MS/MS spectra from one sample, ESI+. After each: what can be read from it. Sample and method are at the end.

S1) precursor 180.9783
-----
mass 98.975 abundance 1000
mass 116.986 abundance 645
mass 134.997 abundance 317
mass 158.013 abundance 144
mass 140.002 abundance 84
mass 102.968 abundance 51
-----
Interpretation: Reads as inorganic or metal-containing ion.

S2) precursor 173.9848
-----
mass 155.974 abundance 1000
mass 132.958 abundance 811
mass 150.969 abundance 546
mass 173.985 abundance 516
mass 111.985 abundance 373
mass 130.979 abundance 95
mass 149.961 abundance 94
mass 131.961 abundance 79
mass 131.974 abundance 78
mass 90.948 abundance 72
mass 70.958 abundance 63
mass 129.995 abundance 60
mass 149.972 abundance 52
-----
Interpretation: Reads as inorganic or metal-containing ion.

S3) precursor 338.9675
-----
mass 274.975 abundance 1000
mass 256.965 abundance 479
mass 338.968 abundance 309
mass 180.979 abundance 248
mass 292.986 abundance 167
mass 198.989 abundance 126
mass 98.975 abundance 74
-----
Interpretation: Reads as inorganic or metal-containing ion.

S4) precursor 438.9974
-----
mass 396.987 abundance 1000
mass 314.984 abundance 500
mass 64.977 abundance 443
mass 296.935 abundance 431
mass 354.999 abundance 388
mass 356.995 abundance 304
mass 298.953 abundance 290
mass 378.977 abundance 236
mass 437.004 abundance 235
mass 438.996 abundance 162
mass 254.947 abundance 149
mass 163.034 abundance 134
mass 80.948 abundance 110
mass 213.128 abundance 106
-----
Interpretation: Reads as inorganic or metal-containing ion.

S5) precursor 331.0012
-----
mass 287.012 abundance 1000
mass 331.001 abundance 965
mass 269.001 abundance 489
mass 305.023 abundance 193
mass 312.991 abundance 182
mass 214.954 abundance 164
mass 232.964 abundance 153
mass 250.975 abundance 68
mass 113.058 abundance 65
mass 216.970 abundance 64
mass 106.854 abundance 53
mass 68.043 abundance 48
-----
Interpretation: Neutral losses: H2O to 312.991, CO2 to 287.012.

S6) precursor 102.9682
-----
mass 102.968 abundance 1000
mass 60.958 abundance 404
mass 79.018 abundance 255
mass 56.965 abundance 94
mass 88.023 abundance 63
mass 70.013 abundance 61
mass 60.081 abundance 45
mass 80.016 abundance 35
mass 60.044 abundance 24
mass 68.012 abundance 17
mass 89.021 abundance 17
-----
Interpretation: Neutral losses: C2H2O to 60.958.

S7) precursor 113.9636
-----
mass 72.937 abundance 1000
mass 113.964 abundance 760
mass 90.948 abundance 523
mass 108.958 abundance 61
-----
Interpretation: Probably not a sample metabolite as such: iron adduct ion, FeC2H4NO+.

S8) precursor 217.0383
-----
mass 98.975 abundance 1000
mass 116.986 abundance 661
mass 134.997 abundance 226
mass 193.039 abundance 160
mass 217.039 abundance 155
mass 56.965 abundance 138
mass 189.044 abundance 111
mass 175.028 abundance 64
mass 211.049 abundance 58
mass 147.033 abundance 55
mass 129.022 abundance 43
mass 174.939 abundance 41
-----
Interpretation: Probably not a sample metabolite as such: calcium adduct ion, CaC7H13O5+.

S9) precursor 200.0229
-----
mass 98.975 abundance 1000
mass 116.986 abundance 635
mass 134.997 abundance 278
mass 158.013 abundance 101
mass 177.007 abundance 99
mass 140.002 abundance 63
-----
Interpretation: Probably not a sample metabolite as such: calcium adduct ion, CaC6H10NO4+.

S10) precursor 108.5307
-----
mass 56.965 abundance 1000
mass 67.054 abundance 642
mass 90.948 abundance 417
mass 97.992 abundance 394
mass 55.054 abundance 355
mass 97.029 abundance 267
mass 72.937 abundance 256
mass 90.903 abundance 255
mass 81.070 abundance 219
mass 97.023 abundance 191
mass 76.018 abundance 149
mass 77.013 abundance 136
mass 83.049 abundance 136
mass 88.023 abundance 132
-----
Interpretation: Unknown.

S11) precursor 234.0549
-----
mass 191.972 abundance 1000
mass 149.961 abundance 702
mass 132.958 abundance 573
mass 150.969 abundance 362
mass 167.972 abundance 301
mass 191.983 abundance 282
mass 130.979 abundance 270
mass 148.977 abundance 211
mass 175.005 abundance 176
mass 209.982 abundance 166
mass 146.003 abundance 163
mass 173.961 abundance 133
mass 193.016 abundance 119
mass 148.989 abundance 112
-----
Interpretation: Probably not a sample metabolite as such: iron adduct ion, FeC8H18O4+.

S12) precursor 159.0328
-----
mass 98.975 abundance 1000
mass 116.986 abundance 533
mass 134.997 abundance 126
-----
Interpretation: Reads as inorganic or metal-containing ion.

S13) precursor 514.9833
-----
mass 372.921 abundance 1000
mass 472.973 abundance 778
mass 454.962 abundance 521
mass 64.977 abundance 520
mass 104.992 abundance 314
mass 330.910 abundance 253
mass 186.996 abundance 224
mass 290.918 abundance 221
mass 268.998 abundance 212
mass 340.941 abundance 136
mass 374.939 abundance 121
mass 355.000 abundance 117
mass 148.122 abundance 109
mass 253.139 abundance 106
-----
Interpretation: Reads as inorganic or metal-containing ion.

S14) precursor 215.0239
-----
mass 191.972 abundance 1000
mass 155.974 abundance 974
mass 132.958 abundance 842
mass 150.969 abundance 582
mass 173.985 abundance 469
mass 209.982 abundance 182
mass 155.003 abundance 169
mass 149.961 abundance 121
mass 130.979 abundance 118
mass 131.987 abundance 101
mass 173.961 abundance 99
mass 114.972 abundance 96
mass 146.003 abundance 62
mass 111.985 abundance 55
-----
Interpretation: Reads as inorganic or metal-containing ion.

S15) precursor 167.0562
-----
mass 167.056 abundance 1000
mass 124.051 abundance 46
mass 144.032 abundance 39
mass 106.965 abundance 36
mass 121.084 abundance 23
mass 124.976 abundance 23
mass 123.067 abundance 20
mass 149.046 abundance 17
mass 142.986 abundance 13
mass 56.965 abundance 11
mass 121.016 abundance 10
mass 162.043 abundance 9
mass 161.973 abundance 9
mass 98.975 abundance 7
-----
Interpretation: Ion C6H7N4O2+, likely [M+H]+ of C6H6N4O2; structure open.

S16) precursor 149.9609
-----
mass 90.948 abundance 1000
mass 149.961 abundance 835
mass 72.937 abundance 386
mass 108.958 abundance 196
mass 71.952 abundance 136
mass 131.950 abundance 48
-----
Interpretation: Reads as inorganic or metal-containing ion.

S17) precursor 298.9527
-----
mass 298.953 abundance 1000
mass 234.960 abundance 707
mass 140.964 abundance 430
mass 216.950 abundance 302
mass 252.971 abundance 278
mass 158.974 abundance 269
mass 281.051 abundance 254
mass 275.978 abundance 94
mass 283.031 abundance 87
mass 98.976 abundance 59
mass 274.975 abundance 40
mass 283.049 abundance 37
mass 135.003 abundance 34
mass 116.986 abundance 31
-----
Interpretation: Reads as inorganic or metal-containing ion.

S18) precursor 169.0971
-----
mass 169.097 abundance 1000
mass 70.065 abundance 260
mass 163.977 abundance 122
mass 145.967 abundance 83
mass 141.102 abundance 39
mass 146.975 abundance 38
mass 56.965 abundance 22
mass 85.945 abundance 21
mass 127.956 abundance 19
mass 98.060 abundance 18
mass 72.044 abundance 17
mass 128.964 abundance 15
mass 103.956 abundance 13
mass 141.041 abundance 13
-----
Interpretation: Ion C8H13N2O2+, likely [M+H]+ of C8H12N2O2; structure open.
Peaks: 70.065 = C4H8N+ (C4H5NO2 lost) | 72.044 = C3H6NO+ (C5H7NO lost) | 98.060 = C5H8NO+ (C3H5NO lost) | 141.102 = C7H13N2O+ (CO lost) | 169.097 = C8H13N2O2+ (precursor)
Chance of each structure: Cyclo(-Ala-Pro), CC1N=C(O)C2CCCN2C1=O as [M+H]+ 0.48 | CN1CC(=O)N2CCCC2C1=O as [M+H]+ 0.10 | Alanyl-proline, CC(N)C(=O)N1CCCC1C(=O)O as [M+H-H2O]+ 0.05 | none of these 0.37

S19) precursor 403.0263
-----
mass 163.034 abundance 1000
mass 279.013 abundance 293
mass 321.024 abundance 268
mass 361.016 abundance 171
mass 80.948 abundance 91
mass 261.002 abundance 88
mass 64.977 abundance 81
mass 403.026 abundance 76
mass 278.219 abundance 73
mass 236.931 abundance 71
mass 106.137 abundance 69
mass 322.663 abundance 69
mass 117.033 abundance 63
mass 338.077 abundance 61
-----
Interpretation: Neutral losses: C2H2O to 361.016. Fragments with one fitting formula: 117.033 C8H5O+.

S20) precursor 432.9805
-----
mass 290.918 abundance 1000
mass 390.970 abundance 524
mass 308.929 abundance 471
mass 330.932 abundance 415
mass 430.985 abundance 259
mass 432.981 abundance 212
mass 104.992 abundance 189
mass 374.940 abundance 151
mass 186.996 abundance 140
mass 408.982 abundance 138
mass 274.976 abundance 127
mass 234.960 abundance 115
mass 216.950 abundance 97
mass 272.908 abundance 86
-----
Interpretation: Reads as inorganic or metal-containing ion.

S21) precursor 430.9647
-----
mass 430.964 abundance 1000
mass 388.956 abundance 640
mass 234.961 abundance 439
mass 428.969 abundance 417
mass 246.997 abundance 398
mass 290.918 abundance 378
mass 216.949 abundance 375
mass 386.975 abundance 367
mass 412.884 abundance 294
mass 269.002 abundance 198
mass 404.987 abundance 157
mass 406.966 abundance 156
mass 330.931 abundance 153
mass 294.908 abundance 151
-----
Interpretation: Reads as inorganic or metal-containing ion.

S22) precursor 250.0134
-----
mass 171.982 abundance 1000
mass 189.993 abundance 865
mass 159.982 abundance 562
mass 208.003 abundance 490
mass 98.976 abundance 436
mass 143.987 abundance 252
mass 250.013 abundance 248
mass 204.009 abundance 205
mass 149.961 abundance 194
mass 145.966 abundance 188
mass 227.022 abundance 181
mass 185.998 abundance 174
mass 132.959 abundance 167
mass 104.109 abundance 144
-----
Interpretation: Neutral losses: C2H2O to 208.003, CH2O2 to 204.009, C2H4O2 to 189.993, CH2O2 + H2O to 185.998.

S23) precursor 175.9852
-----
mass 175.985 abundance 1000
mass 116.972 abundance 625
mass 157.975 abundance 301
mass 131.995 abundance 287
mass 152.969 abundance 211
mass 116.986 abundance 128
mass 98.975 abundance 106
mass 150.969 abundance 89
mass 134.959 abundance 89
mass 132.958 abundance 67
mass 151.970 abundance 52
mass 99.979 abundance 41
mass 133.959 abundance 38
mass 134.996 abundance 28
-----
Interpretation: Reads as inorganic or metal-containing ion.

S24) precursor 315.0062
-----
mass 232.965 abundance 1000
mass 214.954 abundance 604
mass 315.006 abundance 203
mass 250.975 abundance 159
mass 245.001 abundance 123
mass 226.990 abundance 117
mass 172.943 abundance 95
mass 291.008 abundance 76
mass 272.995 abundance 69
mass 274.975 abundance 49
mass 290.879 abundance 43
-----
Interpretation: Reads as inorganic or metal-containing ion.

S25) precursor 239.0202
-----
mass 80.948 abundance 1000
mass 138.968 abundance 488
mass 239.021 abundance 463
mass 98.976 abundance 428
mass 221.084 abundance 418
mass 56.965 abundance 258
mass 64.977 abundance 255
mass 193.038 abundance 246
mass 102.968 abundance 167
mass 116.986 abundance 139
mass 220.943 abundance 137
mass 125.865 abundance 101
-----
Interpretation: Reads as inorganic or metal-containing ion.

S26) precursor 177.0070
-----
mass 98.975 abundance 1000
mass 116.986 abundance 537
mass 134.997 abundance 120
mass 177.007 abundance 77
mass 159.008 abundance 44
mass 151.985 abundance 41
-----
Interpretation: Probably not a sample metabolite as such: calcium adduct ion, CaC4H9O5+.

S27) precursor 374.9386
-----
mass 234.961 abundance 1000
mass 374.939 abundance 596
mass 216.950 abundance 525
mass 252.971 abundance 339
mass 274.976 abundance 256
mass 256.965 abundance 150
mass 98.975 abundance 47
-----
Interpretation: Reads as inorganic or metal-containing ion.

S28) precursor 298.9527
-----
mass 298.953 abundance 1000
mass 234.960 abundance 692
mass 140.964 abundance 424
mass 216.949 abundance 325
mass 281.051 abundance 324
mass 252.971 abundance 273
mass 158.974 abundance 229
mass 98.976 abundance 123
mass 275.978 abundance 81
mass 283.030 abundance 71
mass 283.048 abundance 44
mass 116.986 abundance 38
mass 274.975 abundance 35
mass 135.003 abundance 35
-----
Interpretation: Reads as inorganic or metal-containing ion.

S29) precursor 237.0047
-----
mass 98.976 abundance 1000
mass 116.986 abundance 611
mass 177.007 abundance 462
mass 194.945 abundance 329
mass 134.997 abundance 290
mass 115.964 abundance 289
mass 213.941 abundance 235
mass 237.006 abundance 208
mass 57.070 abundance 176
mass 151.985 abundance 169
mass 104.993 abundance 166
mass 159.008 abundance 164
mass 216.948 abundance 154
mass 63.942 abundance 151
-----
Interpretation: Reads as inorganic or metal-containing ion.
